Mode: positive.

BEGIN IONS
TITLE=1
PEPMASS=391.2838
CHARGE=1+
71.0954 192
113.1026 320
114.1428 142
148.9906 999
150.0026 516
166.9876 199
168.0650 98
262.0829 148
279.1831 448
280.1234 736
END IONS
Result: Tentative composition C24H39O4+. This scan alone may not settle the call. Much of the strong signal is not assigned to this ion. It comes off at 19.9 min.

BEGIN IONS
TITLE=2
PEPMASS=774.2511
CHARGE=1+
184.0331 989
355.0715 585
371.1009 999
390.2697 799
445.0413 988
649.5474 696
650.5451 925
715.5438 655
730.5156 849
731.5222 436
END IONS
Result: Likely siloxane background ion. This scan alone may not settle the call. It comes off at 19.9 min.

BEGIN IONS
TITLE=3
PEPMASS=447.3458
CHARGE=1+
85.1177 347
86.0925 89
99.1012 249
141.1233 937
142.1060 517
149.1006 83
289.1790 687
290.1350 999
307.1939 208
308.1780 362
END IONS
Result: Tentative composition C28H47O4+. Much of the strong signal is not assigned to this ion. It comes off at 20.0 min.

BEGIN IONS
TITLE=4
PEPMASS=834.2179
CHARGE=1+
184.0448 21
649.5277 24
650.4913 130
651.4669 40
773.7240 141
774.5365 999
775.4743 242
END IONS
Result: Likely siloxane background ion. This scan alone may not settle the call. It comes off at 20.0 min.

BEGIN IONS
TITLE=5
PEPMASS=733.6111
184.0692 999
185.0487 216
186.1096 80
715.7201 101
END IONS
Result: Tentative composition C42H86O7P+. This scan alone may not settle the call. It comes off at 20.3 min.

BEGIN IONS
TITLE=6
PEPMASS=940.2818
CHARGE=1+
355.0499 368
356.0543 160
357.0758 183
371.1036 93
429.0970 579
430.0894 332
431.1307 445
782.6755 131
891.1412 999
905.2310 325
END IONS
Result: Likely siloxane background ion. This scan alone may not settle the call. It comes off at 20.4 min.

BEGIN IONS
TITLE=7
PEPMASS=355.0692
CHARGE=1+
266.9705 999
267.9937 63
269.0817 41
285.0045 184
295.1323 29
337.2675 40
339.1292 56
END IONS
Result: Likely siloxane background ion. This scan alone may not settle the call. It comes off at 20.5 min.

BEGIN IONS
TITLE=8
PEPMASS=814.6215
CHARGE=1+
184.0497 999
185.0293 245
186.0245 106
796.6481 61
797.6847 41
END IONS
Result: Tentative composition C46H87NO8P+. The selected precursor is its M+2 isotope peak. It comes off at 21.3 min.

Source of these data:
Acquired on: LTQ Velos ETD
Method: lipidomics LC-MS/MS positive mode
Run type: pooled QC
Title: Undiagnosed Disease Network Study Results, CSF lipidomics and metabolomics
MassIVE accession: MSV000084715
